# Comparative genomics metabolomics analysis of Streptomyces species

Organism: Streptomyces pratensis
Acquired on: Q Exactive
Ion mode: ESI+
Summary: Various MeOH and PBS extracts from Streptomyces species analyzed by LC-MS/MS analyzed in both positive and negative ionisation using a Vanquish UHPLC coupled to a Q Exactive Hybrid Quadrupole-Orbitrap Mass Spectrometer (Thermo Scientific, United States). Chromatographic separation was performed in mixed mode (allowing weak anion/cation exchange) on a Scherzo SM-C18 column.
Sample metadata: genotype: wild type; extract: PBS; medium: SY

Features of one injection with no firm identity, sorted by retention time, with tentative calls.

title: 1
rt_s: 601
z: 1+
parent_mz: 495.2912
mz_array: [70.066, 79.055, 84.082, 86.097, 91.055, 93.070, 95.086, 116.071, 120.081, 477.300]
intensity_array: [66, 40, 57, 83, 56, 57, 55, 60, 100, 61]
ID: Tentative formulas, best first: C22H43N2O10+ (score 0.58, explains 94%). Assuming C22H43N2O10+: peaks explained: 120.081 C8H10N+, 116.071 C5H10NO2+, 95.086 C7H11+, 93.070 C7H9+, 91.055 C7H7+, 86.097 C5H12N+, 84.082 C5H10N+, 79.055 C6H7+, 70.066 C4H8N+. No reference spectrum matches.

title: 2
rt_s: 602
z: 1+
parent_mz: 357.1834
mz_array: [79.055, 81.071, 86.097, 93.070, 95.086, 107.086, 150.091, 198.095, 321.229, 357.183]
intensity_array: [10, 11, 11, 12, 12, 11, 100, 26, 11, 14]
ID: Fragments with one fitting formula: 150.091 C9H12NO+, 107.086 C8H11+, 95.086 C7H11+, 93.070 C7H9+, 86.097 C5H12N+, 81.071 C6H9+, 79.055 C6H7+. Tentative formulas, best first: C17H29N2O4S+ (score 0.13, explains 87%). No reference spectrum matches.

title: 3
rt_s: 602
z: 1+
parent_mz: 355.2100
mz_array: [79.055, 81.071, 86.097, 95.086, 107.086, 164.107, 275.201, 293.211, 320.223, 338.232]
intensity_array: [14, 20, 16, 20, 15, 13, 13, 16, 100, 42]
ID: Fragments with one fitting formula: 107.086 C8H11+, 95.086 C7H11+, 86.097 C5H12N+, 81.071 C6H9+, 79.055 C6H7+. Commonly read as 86.097 (leucine or isoleucine immonium), though other structures fit. No formula scored well. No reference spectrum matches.

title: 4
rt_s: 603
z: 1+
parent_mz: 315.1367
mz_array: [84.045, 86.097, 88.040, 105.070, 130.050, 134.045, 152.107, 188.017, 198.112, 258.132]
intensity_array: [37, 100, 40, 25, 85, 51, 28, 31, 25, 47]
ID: Fragments with one fitting formula: 152.107 C9H14NO+, 130.050 C5H8NO3+, 105.070 C8H9+, 88.040 C3H6NO2+, 86.097 C5H12N+, 84.045 C4H6NO+. Commonly read as 86.097 (leucine or isoleucine immonium), 84.045 (glutamate or glutamine fragment), though other structures fit. No formula scored well. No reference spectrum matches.

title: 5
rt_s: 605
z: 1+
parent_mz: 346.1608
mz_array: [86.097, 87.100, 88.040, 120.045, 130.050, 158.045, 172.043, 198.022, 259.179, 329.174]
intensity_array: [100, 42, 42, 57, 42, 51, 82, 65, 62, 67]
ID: Best ion formula, uncertain: C14H24N3O7+.

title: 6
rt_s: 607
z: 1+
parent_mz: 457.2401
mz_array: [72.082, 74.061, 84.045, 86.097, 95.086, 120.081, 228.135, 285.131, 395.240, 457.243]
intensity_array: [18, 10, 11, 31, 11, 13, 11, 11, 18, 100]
label: ["C4H10N+", "C3H8NO+", "C4H6NO+", "C5H12N+", "C7H11+", "C8H10N+", "C10H18N3O3+", "C10H17N6O4+ (C9H16O3 lost)", "C18H31N6O4+ (CH2O3 lost)", "C19H33N6O7+ (precursor)"]
ID: Best ion formula, uncertain: C19H33N6O7+. The call may need more than this one scan.

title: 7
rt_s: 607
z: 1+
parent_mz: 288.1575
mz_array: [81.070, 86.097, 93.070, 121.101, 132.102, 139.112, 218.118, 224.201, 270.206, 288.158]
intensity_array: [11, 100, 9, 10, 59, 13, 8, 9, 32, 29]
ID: Fragments with one fitting formula: 139.112 C9H15O+, 132.102 C6H14NO2+, 121.101 C9H13+, 93.070 C7H9+, 86.097 C5H12N+, 81.070 C6H9+. Commonly read as 86.097 (leucine or isoleucine immonium), though other structures fit. No formula scored well. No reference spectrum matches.

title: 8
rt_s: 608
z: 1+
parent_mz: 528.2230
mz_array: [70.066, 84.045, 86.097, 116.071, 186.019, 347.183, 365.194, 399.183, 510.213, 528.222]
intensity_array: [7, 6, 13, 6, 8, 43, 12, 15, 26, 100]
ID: Losses from the precursor: H2O to 510.213. Fragments with one fitting formula: 116.071 C5H10NO2+, 86.097 C5H12N+, 84.045 C4H6NO+, 70.066 C4H8N+. Commonly read as 86.097 (leucine or isoleucine immonium), 70.066 (proline immonium), though other structures fit. Tentative formulas, best first: C23H39NNaO9S+ (score 0.34, explains 100%). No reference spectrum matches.

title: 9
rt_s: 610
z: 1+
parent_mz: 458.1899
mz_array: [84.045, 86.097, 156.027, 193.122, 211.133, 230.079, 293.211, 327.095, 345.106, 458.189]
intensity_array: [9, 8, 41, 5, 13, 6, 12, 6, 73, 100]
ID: Fragments with one fitting formula: 86.097 C5H12N+, 84.045 C4H6NO+. Tentative formulas, best first: C21H29N3NaO7+ (score 0.15, explains 96%). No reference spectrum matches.

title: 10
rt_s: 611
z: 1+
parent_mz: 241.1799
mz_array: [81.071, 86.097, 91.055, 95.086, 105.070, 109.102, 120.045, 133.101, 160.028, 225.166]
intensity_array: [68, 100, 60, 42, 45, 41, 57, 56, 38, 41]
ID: Fragments with one fitting formula: 109.102 C8H13+, 95.086 C7H11+, 81.071 C6H9+. No formula scored well. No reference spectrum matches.

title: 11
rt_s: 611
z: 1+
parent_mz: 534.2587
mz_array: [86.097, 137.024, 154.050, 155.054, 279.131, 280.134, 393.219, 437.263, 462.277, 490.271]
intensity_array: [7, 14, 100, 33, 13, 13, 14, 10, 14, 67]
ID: Fragments with one fitting formula: 154.050 C7H8NO3+, 86.097 C5H12N+. No formula scored well. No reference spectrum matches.

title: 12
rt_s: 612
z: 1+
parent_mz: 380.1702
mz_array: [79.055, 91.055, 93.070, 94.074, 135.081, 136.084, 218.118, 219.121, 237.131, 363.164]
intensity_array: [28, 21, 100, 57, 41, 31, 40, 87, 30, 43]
label: ["C6H7+", "C7H7+", "C7H9+", null, "C9H11O+", null, "C13H16NO2+ (C6H10O5 lost)", null, null, null]
ID: Best ion formula, uncertain: C19H26NO7+.

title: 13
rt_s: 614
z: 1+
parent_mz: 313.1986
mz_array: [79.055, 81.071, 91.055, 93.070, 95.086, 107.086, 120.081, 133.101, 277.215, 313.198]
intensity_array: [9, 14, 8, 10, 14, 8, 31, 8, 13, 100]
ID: Fragments with one fitting formula: 133.101 C10H13+, 120.081 C8H10N+, 107.086 C8H11+, 95.086 C7H11+, 93.070 C7H9+, 91.055 C7H7+, 81.071 C6H9+, 79.055 C6H7+. Commonly read as 120.081 (phenylalanine immonium), 91.055 (benzyl or tropylium), though other structures fit. No formula scored well. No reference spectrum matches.

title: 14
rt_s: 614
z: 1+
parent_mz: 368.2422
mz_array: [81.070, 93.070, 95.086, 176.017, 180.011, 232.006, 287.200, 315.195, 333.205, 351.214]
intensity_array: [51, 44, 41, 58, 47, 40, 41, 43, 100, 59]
label: ["C6H9+", "C7H9+", "C7H11+", null, null, null, null, null, null, null]
ID: Best ion formula, uncertain: C20H34NO5+.

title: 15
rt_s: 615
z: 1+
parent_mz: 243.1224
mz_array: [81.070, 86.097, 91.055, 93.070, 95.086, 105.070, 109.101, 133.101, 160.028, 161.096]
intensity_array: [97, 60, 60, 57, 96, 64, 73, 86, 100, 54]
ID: Losses from the precursor: C6H10O5 to 81.070. Fragments with one fitting formula: 133.101 C10H13+, 109.101 C8H13+, 105.070 C8H9+, 95.086 C7H11+, 93.070 C7H9+, 91.055 C7H7+, 86.097 C5H12N+, 81.070 C6H9+. Commonly read as 91.055 (benzyl or tropylium), 86.097 (leucine or isoleucine immonium), though other structures fit. No formula scored well. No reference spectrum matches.

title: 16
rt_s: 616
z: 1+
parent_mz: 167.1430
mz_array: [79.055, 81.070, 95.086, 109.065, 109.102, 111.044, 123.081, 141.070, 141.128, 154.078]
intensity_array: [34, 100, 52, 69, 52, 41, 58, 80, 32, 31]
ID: Fragments with one fitting formula: 141.128 C9H17O+, 123.081 C8H11O+, 109.102 C8H13+, 109.065 C7H9O+, 95.086 C7H11+, 81.070 C6H9+, 79.055 C6H7+. No formula scored well. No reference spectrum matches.

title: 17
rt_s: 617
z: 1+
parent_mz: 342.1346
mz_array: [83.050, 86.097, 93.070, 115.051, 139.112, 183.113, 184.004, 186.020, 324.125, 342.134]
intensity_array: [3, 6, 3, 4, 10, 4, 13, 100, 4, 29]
label: [null, "C5H12N+", null, null, "C9H15O+", null, null, null, null, "C14H25NNaO5S+ (precursor)"]
ID: Best ion formula, uncertain: C14H25NNaO5S+. Class: Carboxylic acids and derivatives.
Candidates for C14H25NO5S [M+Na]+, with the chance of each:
  CCCCCC1OC(O)CC1SCC(NC(C)=O)C(=O)O 0.16
  CCCCCC(O)C(CC=O)SCC(NC(C)=O)C(=O)O 0.14
  something else 0.70

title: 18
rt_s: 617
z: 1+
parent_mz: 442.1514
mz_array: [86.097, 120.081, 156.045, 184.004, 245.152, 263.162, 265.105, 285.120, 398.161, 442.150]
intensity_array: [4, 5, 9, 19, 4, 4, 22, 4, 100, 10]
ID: Tentative formulas, best first: C18H29NNaO8S+ (score 0.09, explains 93%). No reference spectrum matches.

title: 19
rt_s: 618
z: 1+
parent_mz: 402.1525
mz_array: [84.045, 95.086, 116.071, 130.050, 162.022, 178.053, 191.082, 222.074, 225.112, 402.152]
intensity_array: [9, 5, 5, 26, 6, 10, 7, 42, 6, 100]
label: ["C4H6NO+", "C7H11+", "C5H10NO2+", "C5H8NO3+", null, null, null, "C9H13NNaO4+ (C10H12O3 lost)", "C12H17O4+ (C7H8NNaO3 lost)", "C19H25NNaO7+ (precursor)"]
ID: Best ion formula, uncertain: C19H25NNaO7+. This ion alone may not settle the call.

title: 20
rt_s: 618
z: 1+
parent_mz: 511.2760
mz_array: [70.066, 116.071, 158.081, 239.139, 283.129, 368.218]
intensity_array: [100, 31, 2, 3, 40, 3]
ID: Fragments with one fitting formula: 116.071 C5H10NO2+, 70.066 C4H8N+. Commonly read as 70.066 (proline immonium), though other structures fit. Tentative formulas, best first: C24H39N4O8+ (score 0.27, explains 97%). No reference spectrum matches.

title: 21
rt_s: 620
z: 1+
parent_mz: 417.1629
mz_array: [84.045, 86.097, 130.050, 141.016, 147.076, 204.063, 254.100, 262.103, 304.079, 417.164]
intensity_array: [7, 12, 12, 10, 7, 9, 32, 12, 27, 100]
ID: Fragments with one fitting formula: 147.076 C5H11N2O3+, 130.050 C5H8NO3+, 86.097 C5H12N+, 84.045 C4H6NO+. Commonly read as 86.097 (leucine or isoleucine immonium), 84.045 (glutamate or glutamine fragment), though other structures fit. No formula scored well. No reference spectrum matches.

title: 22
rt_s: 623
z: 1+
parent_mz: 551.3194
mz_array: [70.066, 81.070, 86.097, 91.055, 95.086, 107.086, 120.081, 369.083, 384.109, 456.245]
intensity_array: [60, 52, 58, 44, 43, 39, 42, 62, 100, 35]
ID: Fragments with one fitting formula: 120.081 C8H10N+, 86.097 C5H12N+, 81.070 C6H9+. Commonly read as 120.081 (phenylalanine immonium), 86.097 (leucine or isoleucine immonium), though other structures fit. No formula scored well. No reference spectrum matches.

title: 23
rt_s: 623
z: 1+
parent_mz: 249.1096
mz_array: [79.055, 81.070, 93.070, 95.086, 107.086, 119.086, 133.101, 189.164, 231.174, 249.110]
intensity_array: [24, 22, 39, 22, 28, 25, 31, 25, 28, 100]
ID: Fragments with one fitting formula: 133.101 C10H13+, 119.086 C9H11+, 107.086 C8H11+, 95.086 C7H11+, 93.070 C7H9+, 81.070 C6H9+, 79.055 C6H7+. No formula scored well. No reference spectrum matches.

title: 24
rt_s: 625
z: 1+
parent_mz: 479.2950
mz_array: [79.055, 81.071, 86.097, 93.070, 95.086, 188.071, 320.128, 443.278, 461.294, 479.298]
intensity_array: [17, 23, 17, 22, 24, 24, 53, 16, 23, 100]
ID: Fragments with one fitting formula: 95.086 C7H11+, 93.070 C7H9+, 86.097 C5H12N+, 81.071 C6H9+, 79.055 C6H7+. Commonly read as 86.097 (leucine or isoleucine immonium), though other structures fit. No formula scored well. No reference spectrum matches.

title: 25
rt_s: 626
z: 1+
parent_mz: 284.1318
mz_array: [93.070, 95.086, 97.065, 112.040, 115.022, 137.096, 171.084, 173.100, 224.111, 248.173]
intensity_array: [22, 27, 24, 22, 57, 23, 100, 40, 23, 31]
label: ["C7H9+ (C7H13NO3S lost)", "C7H11+ (C7H11NO3S lost)", "C6H9O+ (C8H13NO2S lost)", "C5H6NO2+ (C9H16OS lost)", "C5H7OS+ (C9H15NO2 lost)", "C9H13O+ (C5H9NO2S lost)", "C9H15OS+ (C5H7NO2 lost)", "C9H17OS+ (C5H5NO2 lost)", "C12H18NOS+ (C2H4O2 lost)", null]
ID: Ion C14H22NO3S+, likely [M+H]+ of C14H21NO3S; structure open.

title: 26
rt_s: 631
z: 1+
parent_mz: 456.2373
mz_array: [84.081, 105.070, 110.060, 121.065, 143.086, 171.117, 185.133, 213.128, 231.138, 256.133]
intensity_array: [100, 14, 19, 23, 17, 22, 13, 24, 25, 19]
label: ["C5H10N+", "C8H9+", "C6H8NO+", "C8H9O+", "C11H11+", "C13H15+", "C14H17+", "C15H17O+", "C15H19O2+", "C16H18NO2+"]
ID: Ion formula C26H34NO6+; adduct and structure open. This scan alone may not settle the call.
Candidates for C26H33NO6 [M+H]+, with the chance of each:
  COC1C=CC=CC=CCC(O)C(C)C(O)C(C)=CCCC2=CC(=O)C=C(NC(=O)C1)C2=O 0.16
  something else 0.84

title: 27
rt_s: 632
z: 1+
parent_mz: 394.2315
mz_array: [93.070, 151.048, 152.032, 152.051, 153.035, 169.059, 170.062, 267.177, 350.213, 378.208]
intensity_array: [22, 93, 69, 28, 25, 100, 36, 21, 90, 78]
label: ["C7H9+", "C5H8N2NaO2+", "C5H7NNaO3+", null, null, "C5H10N2NaO3+", null, null, null, null]
ID: Best ion formula, uncertain: C18H33N3NaO5+.

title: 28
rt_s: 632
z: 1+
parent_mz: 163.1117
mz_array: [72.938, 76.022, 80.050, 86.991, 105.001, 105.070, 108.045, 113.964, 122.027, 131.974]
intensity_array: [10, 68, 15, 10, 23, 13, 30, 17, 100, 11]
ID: Best ion formula, uncertain: C11H15O+. Some main peaks are unassigned, so the spectrum may be mixed.

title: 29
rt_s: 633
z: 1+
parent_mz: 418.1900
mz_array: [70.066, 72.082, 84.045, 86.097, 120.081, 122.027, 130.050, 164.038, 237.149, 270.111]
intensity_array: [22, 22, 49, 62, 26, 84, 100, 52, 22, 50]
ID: Fragments with one fitting formula: 130.050 C5H8NO3+, 120.081 C8H10N+, 86.097 C5H12N+, 84.045 C4H6NO+, 70.066 C4H8N+. Commonly read as 120.081 (phenylalanine immonium), 86.097 (leucine or isoleucine immonium), 84.045 (glutamate or glutamine fragment), though other structures fit. Tentative formulas, best first: C19H32NO7S+ (score 0.12, explains 88%). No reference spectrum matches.

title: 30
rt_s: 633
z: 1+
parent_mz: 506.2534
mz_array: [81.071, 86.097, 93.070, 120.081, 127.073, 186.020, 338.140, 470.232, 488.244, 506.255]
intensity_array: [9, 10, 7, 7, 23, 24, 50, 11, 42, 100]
label: ["C6H9+", "C5H12N+", "C7H9+", "C8H10N+", null, null, "C20H20NO4+ (C10H16O2 lost)", null, "C30H34NO5+ (H2O lost)", "C30H36NO6+ (precursor)"]
ID: Best ion formula, uncertain: C30H36NO6+.
